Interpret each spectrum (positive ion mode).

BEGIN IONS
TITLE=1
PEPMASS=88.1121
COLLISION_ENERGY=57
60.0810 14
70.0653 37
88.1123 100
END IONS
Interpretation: Likely formula C5H13N ([M+H]+, ion C5H14N+). The spectrum may be mixed. Elutes at 186 s.

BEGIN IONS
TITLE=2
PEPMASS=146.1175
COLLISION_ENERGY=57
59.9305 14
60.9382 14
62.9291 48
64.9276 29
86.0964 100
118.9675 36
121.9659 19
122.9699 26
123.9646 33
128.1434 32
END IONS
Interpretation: Composition C7H16NO2+; not identified further. This scan alone may not settle the call. Much of the strong signal is not assigned to this ion. The spectrum may be mixed. Elutes at 185 s.

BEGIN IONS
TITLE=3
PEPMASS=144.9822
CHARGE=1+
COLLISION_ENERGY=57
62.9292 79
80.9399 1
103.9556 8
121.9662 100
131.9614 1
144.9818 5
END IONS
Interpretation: Reads as inorganic or metal-containing ion. Elutes at 186 s.

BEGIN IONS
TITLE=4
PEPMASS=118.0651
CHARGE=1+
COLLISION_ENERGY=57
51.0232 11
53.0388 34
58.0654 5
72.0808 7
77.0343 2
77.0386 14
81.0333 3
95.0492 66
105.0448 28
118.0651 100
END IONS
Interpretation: Composition C8H8N+; not identified further. Elutes at 186 s.

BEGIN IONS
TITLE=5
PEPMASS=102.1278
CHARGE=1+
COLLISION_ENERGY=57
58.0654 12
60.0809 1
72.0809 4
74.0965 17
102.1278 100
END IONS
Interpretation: Likely Triethylamine, CCN(CC)CC (C6H15N, [M+H]+). Likely class: Organonitrogen compounds. Elutes at 186 s.
Chance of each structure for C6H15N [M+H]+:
Triethylamine, CCN(CC)CC 0.77
not listed 0.23
Peaks:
58.0654 C3H8N+ (loss of C3H8)
72.0809 C4H10N+ (loss of C2H6)
74.0965 C4H12N+ (loss of C2H4)
102.1278 precursor

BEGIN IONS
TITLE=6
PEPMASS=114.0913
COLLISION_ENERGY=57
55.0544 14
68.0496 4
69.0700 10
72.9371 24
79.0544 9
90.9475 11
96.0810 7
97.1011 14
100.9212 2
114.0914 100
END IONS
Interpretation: Likely formula C6H11NO ([M+H]+, ion C6H12NO+). The spectrum may be mixed. Elutes at 185 s.

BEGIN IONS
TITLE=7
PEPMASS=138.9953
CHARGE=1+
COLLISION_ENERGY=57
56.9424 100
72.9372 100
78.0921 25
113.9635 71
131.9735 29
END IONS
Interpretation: Reads as inorganic or metal-containing ion. Elutes at 185 s.

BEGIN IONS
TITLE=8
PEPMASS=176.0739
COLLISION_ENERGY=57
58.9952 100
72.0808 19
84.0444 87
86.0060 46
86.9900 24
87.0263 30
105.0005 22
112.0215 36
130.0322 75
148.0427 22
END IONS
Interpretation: Likely formula C7H13NO2S ([M+H]+, ion C7H14NO2S+). Likely class: Carboxylic acids and derivatives. The spectrum may be mixed. Elutes at 185 s.
Chance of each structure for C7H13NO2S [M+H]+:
2-propyl-1,3-thiazolidine-4-carboxylic acid, CCCC1NC(C(=O)O)CS1 0.18
2-propan-2-yl-1,3-thiazolidine-4-carboxylic acid, CC(C)C1NC(C(=O)O)CS1 0.07
not listed 0.75
Peaks:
58.9952 C2H3S+
72.0808 C4H10N+
84.0444 C4H6NO+ (loss of C3H8OS)
86.0060 C3H4NS+ (loss of C4H10O2)
86.9900 C3H3OS+ (loss of C4H11NO)
87.0263 C4H7S+ (loss of C3H7NO2)
105.0005 C3H5O2S+ (loss of C4H9N)
112.0215 C5H6NS+ (loss of C2H8O2)
130.0322 C5H8NOS+ (loss of C2H6O)
148.0427 C5H10NO2S+ (loss of C2H4)

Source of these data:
Source: Homo sapiens; Rickettsia parkeri
MS platform: Thermo Q Exactive HF hybrid Orbitrap
Material: A549 cells
Treatment: Rickettsia parkeri infection
Time: 4 days
Strain: A549
This injection: genotype: Rickettsia parkeri & human
Dataset: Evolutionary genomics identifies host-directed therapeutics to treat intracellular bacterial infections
